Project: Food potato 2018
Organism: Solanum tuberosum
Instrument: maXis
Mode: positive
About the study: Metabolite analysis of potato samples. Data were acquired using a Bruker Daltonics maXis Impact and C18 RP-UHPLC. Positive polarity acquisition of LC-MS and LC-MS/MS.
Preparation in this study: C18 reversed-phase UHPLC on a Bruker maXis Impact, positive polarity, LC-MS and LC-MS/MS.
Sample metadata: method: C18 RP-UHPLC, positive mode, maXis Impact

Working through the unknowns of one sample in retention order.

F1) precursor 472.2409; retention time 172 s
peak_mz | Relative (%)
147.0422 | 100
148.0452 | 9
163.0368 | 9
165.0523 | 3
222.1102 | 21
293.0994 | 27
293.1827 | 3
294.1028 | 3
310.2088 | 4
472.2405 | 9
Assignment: Tentatively O=C(C=Cc1ccc(O)c(O)c1)NCCCCNCCCNC(=O)CCc1ccc(O)c(O)c1 (C25H33N3O6, [M+H]+).
Chance of each structure for C25H33N3O6 [M+H]+: O=C(C=Cc1ccc(O)c(O)c1)NCCCCNCCCNC(=O)CCc1ccc(O)c(O)c1, p=58%; not listed, p=42%
Assigned peaks: 147.0422 = C9H7O2+; 163.0368 = C9H7O3+; 222.1102 = C12H16NO3+; 293.0994 = C15H17O6+; 472.2405 = C25H34N3O6+ (precursor)

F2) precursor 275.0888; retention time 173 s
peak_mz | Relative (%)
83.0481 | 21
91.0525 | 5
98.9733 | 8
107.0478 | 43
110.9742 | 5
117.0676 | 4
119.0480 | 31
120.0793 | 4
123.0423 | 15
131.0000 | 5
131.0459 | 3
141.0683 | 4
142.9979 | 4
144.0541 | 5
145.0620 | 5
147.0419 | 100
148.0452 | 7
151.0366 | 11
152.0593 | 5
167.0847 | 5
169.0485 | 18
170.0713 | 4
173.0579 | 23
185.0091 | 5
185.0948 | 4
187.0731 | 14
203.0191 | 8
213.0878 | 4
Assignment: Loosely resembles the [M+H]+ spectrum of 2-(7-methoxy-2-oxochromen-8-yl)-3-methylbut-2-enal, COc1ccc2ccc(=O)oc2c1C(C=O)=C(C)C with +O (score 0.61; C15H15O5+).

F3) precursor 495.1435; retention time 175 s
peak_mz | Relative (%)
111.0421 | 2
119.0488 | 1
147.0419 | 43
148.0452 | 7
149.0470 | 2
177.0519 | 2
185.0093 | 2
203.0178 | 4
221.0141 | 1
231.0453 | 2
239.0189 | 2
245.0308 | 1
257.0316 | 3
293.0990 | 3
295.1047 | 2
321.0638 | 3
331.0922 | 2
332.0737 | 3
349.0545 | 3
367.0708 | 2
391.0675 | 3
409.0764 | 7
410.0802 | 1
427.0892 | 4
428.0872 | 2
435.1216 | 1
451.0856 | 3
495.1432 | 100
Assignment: Ion C21H28NaO12+, likely [M+Na]+ of C21H28O12; structure open. Another ion of the same compound would help confirm this.
Assigned peaks: 203.0178 = C7H7O7+; 231.0453 = C7H12NaO7+; 451.0856 = C18H20NaO12+ (loss of C3H8); 495.1432 = C21H28NaO12+ (precursor)

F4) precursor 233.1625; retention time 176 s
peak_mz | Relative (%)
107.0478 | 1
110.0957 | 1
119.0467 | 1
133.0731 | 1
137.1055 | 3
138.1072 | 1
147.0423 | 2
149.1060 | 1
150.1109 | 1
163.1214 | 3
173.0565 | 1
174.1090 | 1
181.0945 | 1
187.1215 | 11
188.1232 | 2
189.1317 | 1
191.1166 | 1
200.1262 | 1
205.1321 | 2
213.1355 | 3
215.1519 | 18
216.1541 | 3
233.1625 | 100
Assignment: Ion C14H21N2O+, likely [M+H]+ of C14H20N2O; structure open.
Assigned peaks: 107.0478 = C7H7O+; 110.0957 = C7H12N+; 137.1055 = C8H13N2+ (loss of C6H8O); 149.1060 = C9H13N2+ (loss of C5H8O); 163.1214 = C10H15N2+ (loss of C4H6O); 187.1215 = C12H15N2+ (loss of C2H6O); 205.1321 = C12H17N2O+ (loss of C2H4); 215.1519 = C14H19N2+ (loss of H2O); 233.1625 = C14H21N2O+ (precursor)

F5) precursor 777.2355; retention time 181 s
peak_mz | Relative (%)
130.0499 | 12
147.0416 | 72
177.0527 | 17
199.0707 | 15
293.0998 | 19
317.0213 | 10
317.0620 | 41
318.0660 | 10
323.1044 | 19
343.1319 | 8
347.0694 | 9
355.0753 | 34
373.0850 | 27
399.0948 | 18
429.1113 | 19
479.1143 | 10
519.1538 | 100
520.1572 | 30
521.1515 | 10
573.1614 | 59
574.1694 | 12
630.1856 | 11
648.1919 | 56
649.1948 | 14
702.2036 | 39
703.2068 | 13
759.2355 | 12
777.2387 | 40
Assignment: Precursor loses C2H5NO2 to 702.2036, C5H7NO3 to 648.1919.

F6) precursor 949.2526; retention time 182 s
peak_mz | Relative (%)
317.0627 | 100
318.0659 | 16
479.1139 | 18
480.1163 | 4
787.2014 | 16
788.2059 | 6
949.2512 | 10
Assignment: Tentatively COc1cc(-c2[o+]c3cc(O)cc(OC4OC(CO)C(O)C(O)C4O)c3cc2OC2OC(COC3OC(C)C(OC(=O)C=Cc4ccc(O)c(O)c4)C(O)C3O)C(O)C(O)C2O)cc(O)c1O or a related isomer (C43H49O24, [M]+). Class: Flavonoids.
Chance of each structure for C43H49O24 [M]+: COc1cc(-c2[o+]c3cc(O)cc(OC4OC(CO)C(O)C(O)C4O)c3cc2OC2OC(COC3OC(C)C(OC(=O)C=Cc4ccc(O)c(O)c4)C(O)C3O)C(O)C(O)C2O)cc(O)c1O, p=38%; COc1cc(-c2[o+]c3cc(O)cc(OC4OC(CO)C(O)C(O)C4O)c3cc2OC2OC(COC3OC(C)C(O)C(O)C3O)C(O)C(OC(=O)C=Cc3ccc(O)c(O)c3)C2O)cc(O)c1O, p=6%; not listed, p=56%
Assigned peaks: 317.0627 = C16H13O7+; 787.2014 = C37H39O19+; 949.2512 = C43H49O24+ (precursor)

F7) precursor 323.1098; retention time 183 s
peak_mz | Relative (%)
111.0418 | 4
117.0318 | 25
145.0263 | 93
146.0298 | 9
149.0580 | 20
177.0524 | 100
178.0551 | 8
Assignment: Tentatively COc1cc(C=CC(=O)OC2C(C)OC(O)C(O)C2O)ccc1O or a related isomer (C16H20O8, [M+H-H2O]+). Class: Cinnamic acids and derivatives. A better scan would help confirm this.
Chance of each structure for C16H20O8 [M+H-H2O]+: COc1cc(C=CC(=O)OC2C(C)OC(O)C(O)C2O)ccc1O, p=36%; COc1cc(C=CC(=O)OC2C(O)C(C)OC(O)C2O)ccc1O, p=6%; COc1cc(C=CC(=O)OC2C(O)OC(C)C(O)C2O)ccc1O, p=5%; not listed, p=53%
Assigned peaks: 117.0318 = C8H5O+; 145.0263 = C9H5O2+; 149.0580 = C9H9O2+; 177.0524 = C10H9O3+

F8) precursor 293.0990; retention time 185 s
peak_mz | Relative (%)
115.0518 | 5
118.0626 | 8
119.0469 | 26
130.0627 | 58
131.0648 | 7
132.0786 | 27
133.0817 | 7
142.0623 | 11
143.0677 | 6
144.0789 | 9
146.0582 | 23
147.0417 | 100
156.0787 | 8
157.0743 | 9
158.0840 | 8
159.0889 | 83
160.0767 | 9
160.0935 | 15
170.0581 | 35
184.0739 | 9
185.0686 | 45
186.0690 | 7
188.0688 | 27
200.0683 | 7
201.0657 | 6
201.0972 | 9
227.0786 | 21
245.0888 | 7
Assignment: Ion formula probably C15H17O6+. Possibly formed in the source.

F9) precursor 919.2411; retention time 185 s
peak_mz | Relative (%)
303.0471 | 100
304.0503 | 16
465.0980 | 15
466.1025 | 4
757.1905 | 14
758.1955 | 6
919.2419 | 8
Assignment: Tentatively Delphinidin-3-coumaroyl rutinoside-5-glucoside, CC1OC(OCC2OC(Oc3cc4c(OC5OC(CO)C(O)C(O)C5O)cc(O)cc4[o+]c3-c3cc(O)c(O)c(O)c3)C(O)C(O)C2O)C(O)C(O)C1OC(=O)C=Cc1ccc(O)cc1 or a related isomer (C42H47O23, [M]+). Class: Flavonoids.
Chance of each structure for C42H47O23 [M]+: Delphinidin-3-coumaroyl rutinoside-5-glucoside, CC1OC(OCC2OC(Oc3cc4c(OC5OC(CO)C(O)C(O)C5O)cc(O)cc4[o+]c3-c3cc(O)c(O)c(O)c3)C(O)C(O)C2O)C(O)C(O)C1OC(=O)C=Cc1ccc(O)cc1, p=54%; CC1OC(OCC2OC(Oc3cc4c(OC5OC(CO)C(O)C(O)C5O)cc(O)cc4[o+]c3-c3cc(O)c(O)c(O)c3)C(O)C(O)C2O)C(O)C(OC(=O)C=Cc2ccc(O)cc2)C1O, p=4%; not listed, p=42%
Assigned peaks: 303.0471 = C15H11O7+; 757.1905 = C36H37O18+; 919.2419 = C42H47O23+ (precursor)

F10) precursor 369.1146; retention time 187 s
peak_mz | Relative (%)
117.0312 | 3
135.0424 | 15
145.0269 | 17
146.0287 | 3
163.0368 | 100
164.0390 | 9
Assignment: Ion C17H21O9+, likely [M+H]+ of C17H20O9; structure open. Class: Cinnamic acids and derivatives.
Chance of each structure for C17H20O9 [M+H]+: Methyl chlorogenate, COC(=O)C1(O)CC(O)C(O)C(OC(=O)C=Cc2ccc(O)c(O)c2)C1, p=30%; Methyl-4-O-caffeoylquinate, COC(=O)C1(O)CC(O)C(OC(=O)C=Cc2ccc(O)c(O)c2)C(O)C1, p=11%; 3-O-caffeoyl-1-methylquinic acid, COC1(C(=O)O)CC(O)C(O)C(OC(=O)C=Cc2ccc(O)c(O)c2)C1, p=7%; COC1(C(=O)O)CC(O)C(OC(=O)C=Cc2ccc(O)c(O)c2)C(O)C1, p=3%; COC1(C(=O)O)CCC(OC(=O)C=Cc2ccc(O)c(O)c2)C(O)C1O, p=3%; not listed, p=46%
Assigned peaks: 135.0424 = C8H7O2+; 145.0269 = C9H5O2+; 163.0368 = C9H7O3+

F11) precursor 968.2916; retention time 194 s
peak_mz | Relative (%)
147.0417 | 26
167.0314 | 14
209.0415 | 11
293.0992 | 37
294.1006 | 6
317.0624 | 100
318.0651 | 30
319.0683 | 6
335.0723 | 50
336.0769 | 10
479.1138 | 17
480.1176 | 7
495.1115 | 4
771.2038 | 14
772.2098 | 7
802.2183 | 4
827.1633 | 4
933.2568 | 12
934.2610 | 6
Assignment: Ion formula probably C43H54NO24+.
Assigned peaks: 147.0417 = C9H7O2+; 167.0314 = C8H7O4+; 209.0415 = C10H9O5+; 293.0992 = C15H17O6+; 317.0624 = C16H13O7+; 335.0723 = C16H15O8+; 771.2038 = C37H39O18+; 933.2568 = C43H49O23+ (loss of H2O + NH3)

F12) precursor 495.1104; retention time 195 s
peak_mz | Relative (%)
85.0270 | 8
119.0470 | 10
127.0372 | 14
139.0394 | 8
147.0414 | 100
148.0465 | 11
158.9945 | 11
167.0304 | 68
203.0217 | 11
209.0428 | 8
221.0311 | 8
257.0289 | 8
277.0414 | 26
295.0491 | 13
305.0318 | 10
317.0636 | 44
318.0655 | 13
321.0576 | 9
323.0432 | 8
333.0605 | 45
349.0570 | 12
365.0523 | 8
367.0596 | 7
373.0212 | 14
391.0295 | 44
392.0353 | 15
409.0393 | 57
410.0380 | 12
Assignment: Probably not a sample metabolite as such: calcium adduct ion, CaC13H30N3O12Cl+.

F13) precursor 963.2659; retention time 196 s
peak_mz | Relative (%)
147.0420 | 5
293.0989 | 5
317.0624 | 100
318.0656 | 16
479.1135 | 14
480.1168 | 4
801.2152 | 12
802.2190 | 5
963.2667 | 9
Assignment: Tentatively COc1cc(C=CC(=O)OC2C(C)OC(OCC3OC(Oc4cc5c(OC6OC(CO)C(O)C(O)C6O)cc(O)cc5[o+]c4-c4cc(O)c(O)c(OC)c4)C(O)C(O)C3O)C(O)C2O)ccc1O or a related isomer (C44H51O24, [M]+). Class: Flavonoids. A better scan would help confirm this.
Chance of each structure for C44H51O24 [M]+: COc1cc(C=CC(=O)OC2C(C)OC(OCC3OC(Oc4cc5c(OC6OC(CO)C(O)C(O)C6O)cc(O)cc5[o+]c4-c4cc(O)c(O)c(OC)c4)C(O)C(O)C3O)C(O)C2O)ccc1O, p=30%; COc1ccc(C=CC(=O)OC2C(C)OC(OCC3OC(Oc4cc5c(OC6OC(CO)C(O)C(O)C6O)cc(O)cc5[o+]c4-c4cc(O)c(O)c(OC)c4)C(O)C(O)C3O)C(O)C2O)cc1O, p=4%; COc1cc(C=CC(=O)OC2C(O)C(C)OC(OC3C(CO)OC(Oc4cc5c(OC6OC(CO)C(O)C(O)C6O)cc(O)cc5[o+]c4-c4cc(O)c(O)c(OC)c4)C(O)C3O)C2O)ccc1O, p=3%; not listed, p=63%
Assigned peaks: 147.0420 = C9H7O2+; 293.0989 = C15H17O6+; 317.0624 = C16H13O7+; 801.2152 = C38H41O19+; 963.2667 = C44H51O24+ (precursor)

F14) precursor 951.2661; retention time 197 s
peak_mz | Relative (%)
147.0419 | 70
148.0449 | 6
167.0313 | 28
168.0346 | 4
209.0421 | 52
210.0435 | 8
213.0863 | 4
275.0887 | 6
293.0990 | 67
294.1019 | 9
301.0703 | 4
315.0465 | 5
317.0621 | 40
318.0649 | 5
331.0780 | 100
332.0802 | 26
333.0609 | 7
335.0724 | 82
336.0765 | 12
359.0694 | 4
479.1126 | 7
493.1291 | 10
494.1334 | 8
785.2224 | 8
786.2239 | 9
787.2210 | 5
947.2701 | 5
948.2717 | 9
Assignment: Ion C43H51O24+, likely [M+H]+ of C43H50O24; structure open. Class: Flavonoids.
Assigned peaks: 147.0419 = C9H7O2+; 167.0313 = C8H7O4+; 209.0421 = C10H9O5+; 275.0887 = C15H15O5+; 293.0990 = C15H17O6+; 315.0465 = C16H11O7+; 317.0621 = C16H13O7+; 331.0780 = C17H15O7+; 335.0724 = C16H15O8+

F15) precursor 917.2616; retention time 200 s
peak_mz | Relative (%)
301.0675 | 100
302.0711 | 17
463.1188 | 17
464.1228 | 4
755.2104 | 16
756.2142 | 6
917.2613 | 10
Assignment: Tentatively COc1cc(-c2[o+]c3cccc(OC4OC(CO)C(O)C(O)C4O)c3cc2OC2OC(COC3OC(C)C(OC(=O)C=Cc4ccc(O)cc4)C(O)C3O)C(O)C(O)C2O)cc(O)c1O or a related isomer (C43H49O22, [M]+). Class: Flavonoids.
Chance of each structure for C43H49O22 [M]+: COc1cc(-c2[o+]c3cccc(OC4OC(CO)C(O)C(O)C4O)c3cc2OC2OC(COC3OC(C)C(OC(=O)C=Cc4ccc(O)cc4)C(O)C3O)C(O)C(O)C2O)cc(O)c1O, p=61%; Peonidin-3-(p-coumaroyl)-rutinoside-5-glucoside, COc1cc(-c2[o+]c3cc(O)cc(OC4OC(CO)C(O)C(O)C4O)c3cc2OC2OC(COC3OC(C)C(OC(=O)C=Cc4ccc(O)cc4)C(O)C3O)C(O)C(O)C2O)ccc1O, p=11%; not listed, p=28%
Assigned peaks: 301.0675 = C16H13O6+; 755.2104 = C37H39O17+; 917.2613 = C43H49O22+ (precursor)
